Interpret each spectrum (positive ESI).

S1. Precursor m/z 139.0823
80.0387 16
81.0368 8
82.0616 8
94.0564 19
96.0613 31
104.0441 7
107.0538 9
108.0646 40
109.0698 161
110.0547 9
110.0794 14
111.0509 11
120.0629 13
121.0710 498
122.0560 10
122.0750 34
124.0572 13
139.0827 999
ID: Neutral losses: H2O to 121.0710. By mass alone: 108.0646 C3H10NO3+. Retention time: 0.7 min.

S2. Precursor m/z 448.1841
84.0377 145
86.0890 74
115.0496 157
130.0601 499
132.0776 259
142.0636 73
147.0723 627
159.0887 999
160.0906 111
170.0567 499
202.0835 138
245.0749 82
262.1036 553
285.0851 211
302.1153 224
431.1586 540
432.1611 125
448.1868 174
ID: Tentatively NC(=O)CCC(NC(=O)C(CC(=O)O)NC(=O)C(N)Cc1c[nH]c2ccccc12)C(=O)O or a related isomer (C20H25N5O7, [M+H]+). Confidence 0.70. Retention time: 0.7 min.
Structure candidates for C20H25N5O7 [M+H]+, most likely first: NC(=O)CCC(NC(=O)C(CC(=O)O)NC(=O)C(N)Cc1c[nH]c2ccccc12)C(=O)O, p=0.70 | something else, p=0.30
Fragment ions: 115.0496 C4H7N2O2+ | 130.0601 C4H8N3O2+ | 142.0636 C10H8N+ | 262.1036 C9H16N3O6+ | 285.0851 C15H13N2O4+

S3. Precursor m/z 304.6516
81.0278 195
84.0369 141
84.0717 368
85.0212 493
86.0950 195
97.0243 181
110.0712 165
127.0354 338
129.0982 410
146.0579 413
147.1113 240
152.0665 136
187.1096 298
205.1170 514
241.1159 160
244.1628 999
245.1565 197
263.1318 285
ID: By mass alone: 86.0950 C5H12N+. Retention time: 1.1 min.

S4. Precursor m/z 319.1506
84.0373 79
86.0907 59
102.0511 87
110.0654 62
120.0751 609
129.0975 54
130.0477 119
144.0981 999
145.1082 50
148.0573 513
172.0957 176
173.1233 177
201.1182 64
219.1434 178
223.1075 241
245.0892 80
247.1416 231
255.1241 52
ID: Ion formula probably C13H23N2O7+. Some main peaks are unassigned, so the spectrum may be mixed. Retention time: 1.2 min.

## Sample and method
Species named by the depositors: Homo sapiens
Mass spectrometer: maXis
Run details: method: C18 reverse phase, positive ESI, maXis Impact HD; extract: SPE, 100% methanol elution; medium: tryptic soy broth; material: culture supernatant; strain: Achromobacter xylosoxidans C54; setting: aerobic
Project: HMP cultures full set
